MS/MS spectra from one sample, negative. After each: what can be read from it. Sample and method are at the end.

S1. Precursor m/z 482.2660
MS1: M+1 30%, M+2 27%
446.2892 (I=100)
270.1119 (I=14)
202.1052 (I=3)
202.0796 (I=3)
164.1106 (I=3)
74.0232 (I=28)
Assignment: Ion formula C26H41ClNO5-; adduct and structure open. This ion alone may not settle the call. Elutes at 3.7 min. Energy setting: 30.

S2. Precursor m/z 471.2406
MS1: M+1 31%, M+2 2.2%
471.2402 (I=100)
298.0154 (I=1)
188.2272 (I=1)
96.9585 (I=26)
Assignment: [M-H]- of C24H40O7S; a weak lead is CC(CCC(=O)O)C1CCC2C3CCC4CC(OS(=O)(=O)O)CCC4(C)C3CC(O)C12C or something close to it. Estimated probability 0.64. Elutes at 3.3 min. Energy setting: 30.
Peaks:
  471.2402 C24H39O7S- (precursor)
  96.9585 HO4S-
Candidates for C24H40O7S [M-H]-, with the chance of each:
  Ursodeoxycholic acid 3-sulfate, CC(CCC(=O)O)C1CCC2C3C(O)CC4CC(OS(=O)(=O)O)CCC4(C)C3CCC12C, p=0.25
  CC(CCC(=O)O)C1CCC2C3CCC4CC(O)(OS(=O)(=O)O)CCC4(C)C3CCC12C, p=0.08
  Chenodeoxycholic acid sulfate, CC(CCC(=O)O)C1CCC2C3C(OS(=O)(=O)O)CC4CC(O)CCC4(C)C3CCC12C, p=0.08
  CC(CCCOS(=O)(=O)O)C1CCCC2C1C(O)CC1C2C(O)CC2CC(=O)CCC21C, p=0.08
  CC(CCC(=O)O)C1CCC2C3CCC4CC(OS(=O)(=O)O)CCC4(C)C3CC(O)C12C, p=0.07
  other, p=0.44

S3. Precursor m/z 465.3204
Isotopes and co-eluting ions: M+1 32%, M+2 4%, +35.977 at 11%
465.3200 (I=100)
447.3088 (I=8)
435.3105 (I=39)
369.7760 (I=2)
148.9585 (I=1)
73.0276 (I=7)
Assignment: Tentative formulas, best first: C28H41N4O2-, score 0.49. Elutes at 3.7 min. Energy setting: 30.

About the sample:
Species: Homo sapiens
Acquired on: Thermo Q Exactive Plus Orbitrap
Method: HILIC, negative mode
Time: time point 12
Material: jejunum lumen supernatant
This injection: factor: Time point 12
Project: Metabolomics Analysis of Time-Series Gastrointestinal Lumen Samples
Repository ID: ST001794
